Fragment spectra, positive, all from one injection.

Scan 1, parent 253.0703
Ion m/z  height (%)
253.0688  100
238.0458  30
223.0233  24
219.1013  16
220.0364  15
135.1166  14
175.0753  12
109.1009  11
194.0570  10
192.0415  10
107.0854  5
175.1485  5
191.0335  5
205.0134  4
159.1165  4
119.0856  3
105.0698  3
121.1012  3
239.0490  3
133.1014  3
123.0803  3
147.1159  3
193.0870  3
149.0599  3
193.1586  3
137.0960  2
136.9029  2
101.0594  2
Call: Ion C12H13O6+, likely [M+H]+ of C12H12O6; structure open. Confidence 0.76. RT = 576 s.
Candidates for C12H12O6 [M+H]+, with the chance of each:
8-hydroxy-5,6,7-trimethoxychromen-2-one, COc1c(OC)c(O)c2oc(=O)ccc2c1OC, p=0.05
5-hydroxy-2,6,7-trimethoxychromen-4-one, COc1cc(=O)c2c(O)c(OC)c(OC)cc2o1, p=0.04
4-hydroxy-5,7,8-trimethoxychromen-2-one, COc1cc(OC)c2c(O)cc(=O)oc2c1OC, p=0.03
something else, p=0.88

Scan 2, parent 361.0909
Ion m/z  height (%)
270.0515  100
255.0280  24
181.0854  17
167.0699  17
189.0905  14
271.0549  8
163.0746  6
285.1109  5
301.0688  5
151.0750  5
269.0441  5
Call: Fragments: 189.0905 C12H13O2+, 181.0854 C10H13O3+, 167.0699 C9H11O3+. Ion C18H17O8+, likely [M+H]+ of C18H16O8; structure open. Confidence 0.77. RT = 577 s.
Candidates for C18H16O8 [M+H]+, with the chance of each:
12-dimethoxypinselin, COC(=O)c1c(O)ccc2oc3cc(C(OC)OC)cc(O)c3c(=O)c12, p=0.20
COC(=O)c1cc(OC)c(O)cc1-c1c(C(=O)OC)ccc2c1OCO2, p=0.05
something else, p=0.75

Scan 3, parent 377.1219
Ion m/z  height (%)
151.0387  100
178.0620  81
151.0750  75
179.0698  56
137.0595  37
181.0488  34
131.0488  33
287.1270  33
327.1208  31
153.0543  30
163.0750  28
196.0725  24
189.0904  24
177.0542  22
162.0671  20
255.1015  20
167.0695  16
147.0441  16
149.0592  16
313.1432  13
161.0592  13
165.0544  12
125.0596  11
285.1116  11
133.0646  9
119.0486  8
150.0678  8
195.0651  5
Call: Ion C19H21O8+, likely [M+H]+ of C19H20O8; structure open. Confidence 0.85. RT = 580 s

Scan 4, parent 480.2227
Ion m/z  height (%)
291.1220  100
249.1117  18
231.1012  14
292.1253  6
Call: Ion C24H34NO9+, likely [M+NH4]+ of C24H30O9; structure open. Confidence 0.79. RT = 583 s.
Candidates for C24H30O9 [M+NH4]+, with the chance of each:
COc1cc(C2c3c(cc(OC)c(O)c3OC)CC(COC(C)=O)C2CO)cc(OC)c1O (in silico), p=0.12
COc1cc(C2c3c(cc(OC)c(O)c3OC)CC(CO)C2COC(C)=O)cc(OC)c1O (in silico), p=0.04
something else, p=0.84

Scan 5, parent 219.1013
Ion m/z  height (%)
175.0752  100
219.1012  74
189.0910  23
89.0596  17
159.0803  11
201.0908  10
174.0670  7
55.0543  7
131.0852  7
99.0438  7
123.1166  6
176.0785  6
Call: Losses from the precursor: CH2O to 189.0910, C2H4O2 to 159.0803. Ion formula C13H15O3+; adduct and structure open. A better scan would help confirm this. Confidence 0.98. RT = 585 s

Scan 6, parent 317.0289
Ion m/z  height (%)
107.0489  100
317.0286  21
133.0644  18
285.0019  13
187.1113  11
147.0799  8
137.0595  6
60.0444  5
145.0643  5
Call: Losses from the precursor: CH4O to 285.0019. Small ions: 60.0444 C2H6NO+. Candidate ion formulas, none certain: C16H13O3S2+ (score 0.10, explains 78%). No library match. RT = 585 s

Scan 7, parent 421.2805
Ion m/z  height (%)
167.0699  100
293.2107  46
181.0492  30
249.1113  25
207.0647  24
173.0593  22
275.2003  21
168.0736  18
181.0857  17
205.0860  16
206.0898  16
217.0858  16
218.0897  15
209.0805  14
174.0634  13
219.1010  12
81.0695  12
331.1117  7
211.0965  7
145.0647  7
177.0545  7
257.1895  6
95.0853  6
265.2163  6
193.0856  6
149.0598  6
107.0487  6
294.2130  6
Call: Small ions: 95.0853 C7H11+, 81.0695 C6H9+. Candidate ion formulas, none certain: C22H37N4O4+ (score 0.24, explains 83%). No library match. RT = 586 s

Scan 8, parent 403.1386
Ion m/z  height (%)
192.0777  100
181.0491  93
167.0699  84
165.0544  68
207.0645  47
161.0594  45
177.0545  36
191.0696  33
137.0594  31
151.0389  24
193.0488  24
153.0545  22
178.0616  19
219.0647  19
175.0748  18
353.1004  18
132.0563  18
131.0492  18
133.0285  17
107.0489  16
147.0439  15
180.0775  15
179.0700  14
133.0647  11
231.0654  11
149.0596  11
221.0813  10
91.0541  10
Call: Assigned ions: 207.0645 C11H11O4+, 181.0491 C9H9O4+, 177.0545 C10H9O3+, 167.0699 C9H11O3+, 165.0544 C9H9O3+, 161.0594 C10H9O2+. [M+H]+ of C21H22O8; a weak lead is Bilagrewin, COc1cc(C2Oc3cc(C=CC=O)cc(OC)c3OC2CO)cc(OC)c1O or something close to it. Confidence 0.51. RT = 593 s.
Candidates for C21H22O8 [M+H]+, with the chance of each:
Bilagrewin, COc1cc(C2Oc3cc(C=CC=O)cc(OC)c3OC2CO)cc(OC)c1O, p=0.24
something else, p=0.76

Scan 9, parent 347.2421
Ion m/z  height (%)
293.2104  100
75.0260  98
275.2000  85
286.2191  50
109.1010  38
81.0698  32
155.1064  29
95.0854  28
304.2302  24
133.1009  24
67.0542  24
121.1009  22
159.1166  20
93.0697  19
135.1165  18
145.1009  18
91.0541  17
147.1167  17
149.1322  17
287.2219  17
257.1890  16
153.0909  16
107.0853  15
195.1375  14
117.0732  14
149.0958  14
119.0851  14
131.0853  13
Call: Losses from the precursor: 3 H2O to 293.2104. Peaks explained: 293.2104 C18H29O3+, 275.2000 C18H27O2+, 155.1064 C9H15O2+, 109.1010 C8H13+, 95.0854 C7H11+, 81.0698 C6H9+. Ion C18H35O6+, likely [M+H]+ of C18H34O6; structure open. Confidence 0.99. RT = 595 s.
Candidates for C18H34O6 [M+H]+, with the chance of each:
Phloionic acid, O=C(O)CCCCCCCC(O)C(O)CCCCCCCC(=O)O, p=0.18
something else, p=0.82

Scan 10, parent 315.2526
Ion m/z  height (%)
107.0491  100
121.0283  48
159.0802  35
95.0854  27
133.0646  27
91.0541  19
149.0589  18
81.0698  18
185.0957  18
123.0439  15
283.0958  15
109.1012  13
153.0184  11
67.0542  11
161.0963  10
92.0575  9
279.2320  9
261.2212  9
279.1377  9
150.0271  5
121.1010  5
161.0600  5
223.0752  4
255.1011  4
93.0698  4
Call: Main product ions: 133.0646 C9H9O+, 107.0491 C7H7O+, 95.0854 C7H11+. Best ion formula, uncertain: C18H35O4+. Confidence 0.84. RT = 596 s

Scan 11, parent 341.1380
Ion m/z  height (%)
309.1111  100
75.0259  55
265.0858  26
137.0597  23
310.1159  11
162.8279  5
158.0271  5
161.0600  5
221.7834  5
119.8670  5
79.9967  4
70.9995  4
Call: Losses from the precursor: CH4O to 309.1111. Fragment formulas: 309.1111 C19H17O4+, 265.0858 C17H13O3+, 137.0597 C8H9O2+. Best ion formula, uncertain: C20H21O5+. Confidence 0.85. RT = 598 s

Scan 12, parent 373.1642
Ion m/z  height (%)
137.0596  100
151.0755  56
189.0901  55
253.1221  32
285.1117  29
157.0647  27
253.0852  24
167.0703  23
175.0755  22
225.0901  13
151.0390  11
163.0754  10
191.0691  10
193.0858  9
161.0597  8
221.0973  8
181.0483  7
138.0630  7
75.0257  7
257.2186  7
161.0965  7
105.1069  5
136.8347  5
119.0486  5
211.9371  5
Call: Main product ions: 253.1221 C17H17O2+, 189.0901 C12H13O2+, 151.0755 C9H11O2+, 137.0596 C8H9O2+. Ion C21H25O6+, likely [M+H]+ of C21H24O6; structure open. Confidence 0.89. RT = 604 s

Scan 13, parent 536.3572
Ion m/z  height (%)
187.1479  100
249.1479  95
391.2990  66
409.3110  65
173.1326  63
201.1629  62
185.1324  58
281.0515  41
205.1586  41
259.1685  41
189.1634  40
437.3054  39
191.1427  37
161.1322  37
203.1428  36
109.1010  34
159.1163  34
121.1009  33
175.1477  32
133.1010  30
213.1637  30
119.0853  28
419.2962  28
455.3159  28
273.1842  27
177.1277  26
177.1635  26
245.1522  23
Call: Small ions: 173.1326 C13H17+, 161.1322 C12H17+, 159.1163 C12H15+, 133.1010 C10H13+, 121.1009 C9H13+, 119.0853 C9H11+, 109.1010 C8H13+. Formula: undetermined. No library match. RT = 617 s

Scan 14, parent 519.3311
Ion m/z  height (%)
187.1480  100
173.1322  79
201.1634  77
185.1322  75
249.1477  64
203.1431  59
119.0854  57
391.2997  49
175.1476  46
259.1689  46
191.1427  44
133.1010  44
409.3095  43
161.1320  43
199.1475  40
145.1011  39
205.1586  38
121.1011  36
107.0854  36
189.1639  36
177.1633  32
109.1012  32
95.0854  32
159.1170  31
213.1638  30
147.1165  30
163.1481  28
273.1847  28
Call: [M+H]+ of C30H46O7; a weak lead is CC1(C)CCC2(C(=O)O)CCC3(C)C(=CCC4C5(C)CC(O)C(O)C(C)(C(=O)O)C5CCC43C)C2C1O or something close to it. Class: Prenol lipids. Confidence 0.69. RT = 620 s

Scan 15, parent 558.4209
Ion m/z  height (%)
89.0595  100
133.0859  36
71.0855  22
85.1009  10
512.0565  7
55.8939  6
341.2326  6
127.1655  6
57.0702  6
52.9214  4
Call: Main product ions: 133.0859 C6H13O3+, 89.0595 C4H9O2+, 85.1009 C6H13+, 71.0855 C5H11+. [M+NH4]+ of C27H56O10; best candidate, uncertain: CCCCCCCCCOCCOCCOCCOCCOCCOCCOCCOCCOCCO. Confidence 0.53. RT = 630 s.
Candidates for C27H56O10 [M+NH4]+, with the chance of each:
CCCCCCCCCOCCOCCOCCOCCOCCOCCOCCOCCOCCO, p=0.53
something else, p=0.47

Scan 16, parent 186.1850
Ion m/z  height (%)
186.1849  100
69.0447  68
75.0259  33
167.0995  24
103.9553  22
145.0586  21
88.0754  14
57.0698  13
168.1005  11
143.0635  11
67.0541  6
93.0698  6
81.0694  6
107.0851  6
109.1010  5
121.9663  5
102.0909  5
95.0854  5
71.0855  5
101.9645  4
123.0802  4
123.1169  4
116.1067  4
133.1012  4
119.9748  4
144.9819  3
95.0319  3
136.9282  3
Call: Best ion formula, uncertain: C11H24NO+. Some main peaks are unassigned, so the spectrum may be mixed. RT = 637 s

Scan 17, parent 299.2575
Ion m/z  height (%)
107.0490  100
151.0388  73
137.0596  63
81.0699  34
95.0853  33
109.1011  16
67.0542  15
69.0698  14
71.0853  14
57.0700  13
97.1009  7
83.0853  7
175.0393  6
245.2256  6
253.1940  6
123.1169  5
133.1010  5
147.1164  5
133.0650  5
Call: Fragments: 109.1011 C8H13+, 107.0490 C7H7O+, 95.0853 C7H11+, 81.0699 C6H9+. Ion C18H35O3+, likely [M+H]+ of C18H34O3; structure open. Confidence 0.77. RT = 646 s

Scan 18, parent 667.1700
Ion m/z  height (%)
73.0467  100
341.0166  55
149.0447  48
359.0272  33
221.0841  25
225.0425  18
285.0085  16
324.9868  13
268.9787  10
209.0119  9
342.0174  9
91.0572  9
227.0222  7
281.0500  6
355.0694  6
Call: Likely siloxane background ion. Confidence 0.95. RT = 740 s

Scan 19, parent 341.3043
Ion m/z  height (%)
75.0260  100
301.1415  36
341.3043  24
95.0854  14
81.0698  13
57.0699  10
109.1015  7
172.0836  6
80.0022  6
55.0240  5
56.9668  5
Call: Ion formula C21H41O3+; adduct and structure open. A better scan would help confirm this. Some main peaks are unassigned, so the spectrum may be mixed. RT = 765 s

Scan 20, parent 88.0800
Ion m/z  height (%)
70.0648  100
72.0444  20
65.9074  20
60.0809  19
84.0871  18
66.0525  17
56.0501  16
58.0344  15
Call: Formula: undetermined. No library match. RT = 842 s

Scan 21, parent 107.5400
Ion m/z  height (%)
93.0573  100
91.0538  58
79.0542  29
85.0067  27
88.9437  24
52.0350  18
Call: Formula: undetermined. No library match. RT = 863 s

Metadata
Listed for the study as a whole: Bacteria, Fungi
Mass spectrometer: Q Exactive Plus
Method: reverse phase LC-MS/MS, Q Exactive Plus
Extract: 50% methanol soak
Material: wood shavings extract
Dataset: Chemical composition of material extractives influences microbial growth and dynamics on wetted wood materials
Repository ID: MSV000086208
